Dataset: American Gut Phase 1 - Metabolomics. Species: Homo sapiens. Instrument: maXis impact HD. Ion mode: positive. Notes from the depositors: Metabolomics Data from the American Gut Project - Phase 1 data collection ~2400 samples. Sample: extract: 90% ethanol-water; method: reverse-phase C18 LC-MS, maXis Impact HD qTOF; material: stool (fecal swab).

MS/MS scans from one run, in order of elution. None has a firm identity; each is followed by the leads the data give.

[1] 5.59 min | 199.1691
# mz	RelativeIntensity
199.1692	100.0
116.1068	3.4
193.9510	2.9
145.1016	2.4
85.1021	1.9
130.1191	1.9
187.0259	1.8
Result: Ion formula probably C12H23O2+.

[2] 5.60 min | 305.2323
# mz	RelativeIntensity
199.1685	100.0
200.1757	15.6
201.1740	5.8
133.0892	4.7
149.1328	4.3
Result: [M+H]+ of C16H32O5; best candidate, uncertain: 2-[2-(2-hydroxyethoxy)ethoxy]ethyl decanoate, CCCCCCCCCC(=O)OCCOCCOCCO.
Candidates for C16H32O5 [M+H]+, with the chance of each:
2-[2-(2-hydroxyethoxy)ethoxy]ethyl decanoate, CCCCCCCCCC(=O)OCCOCCOCCO, p=0.67
not listed, p=0.33

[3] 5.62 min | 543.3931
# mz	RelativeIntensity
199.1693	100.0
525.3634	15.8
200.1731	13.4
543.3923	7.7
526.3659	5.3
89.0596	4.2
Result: Tentatively 2-Nonylquinolin-4(1h)-One, CCCCCCCCCc1cc(=O)c2ccccc2[nH]1 or a related isomer (C18H25NO, [2M+H]+). This ion alone may not settle the call.

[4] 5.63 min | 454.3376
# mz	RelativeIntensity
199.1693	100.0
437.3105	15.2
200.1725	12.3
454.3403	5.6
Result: Losses from the precursor: NH3 to 437.3105. Likely CCCCCCCCCC(=O)OCCOCCOCCOCCOCCOCCO (C22H44O8, [M+NH4]+). Likely class: Fatty Acyls.
Candidates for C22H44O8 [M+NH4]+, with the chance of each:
CCCCCCCCCC(=O)OCCOCCOCCOCCOCCOCCO, p=0.77
not listed, p=0.23

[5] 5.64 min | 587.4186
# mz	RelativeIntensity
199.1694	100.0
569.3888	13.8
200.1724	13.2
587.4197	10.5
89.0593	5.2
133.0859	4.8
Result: Fragments with one fitting formula: 89.0593 C4H9O2+. Tentative formulas, best first: C38H55N2O3+ 0.11.

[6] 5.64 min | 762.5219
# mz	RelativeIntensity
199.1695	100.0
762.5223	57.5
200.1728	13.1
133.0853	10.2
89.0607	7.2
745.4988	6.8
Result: Likely CCCCCCCCCC(=O)OCCOCCOCCOCCOCCOCCOCCOCCOCCOCCOCCOCCOCCO (C36H72O15, [M+NH4]+). Likely class: Fatty Acyls.
Candidates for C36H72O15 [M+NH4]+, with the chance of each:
CCCCCCCCCC(=O)OCCOCCOCCOCCOCCOCCOCCOCCOCCOCCOCCOCCOCCO, p=0.73
not listed, p=0.27

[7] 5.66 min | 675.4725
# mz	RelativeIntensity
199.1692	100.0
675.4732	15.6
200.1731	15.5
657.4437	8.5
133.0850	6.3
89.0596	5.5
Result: [M+NH4]+ of C32H64O13; best candidate, uncertain: CCCCCCCCCC(=O)OCCOCCOCCOCCOCCOCCOCCOCCOCCOCCOCCO. The selected precursor is its M+1 isotope peak.

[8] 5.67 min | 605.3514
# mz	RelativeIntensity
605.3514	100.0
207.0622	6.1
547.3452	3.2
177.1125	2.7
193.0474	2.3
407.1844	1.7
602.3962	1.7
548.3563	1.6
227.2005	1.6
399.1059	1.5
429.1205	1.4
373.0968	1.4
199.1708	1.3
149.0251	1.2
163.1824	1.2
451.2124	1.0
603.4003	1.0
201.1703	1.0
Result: The ion is C28H54NaO12+. A better scan would help confirm this.
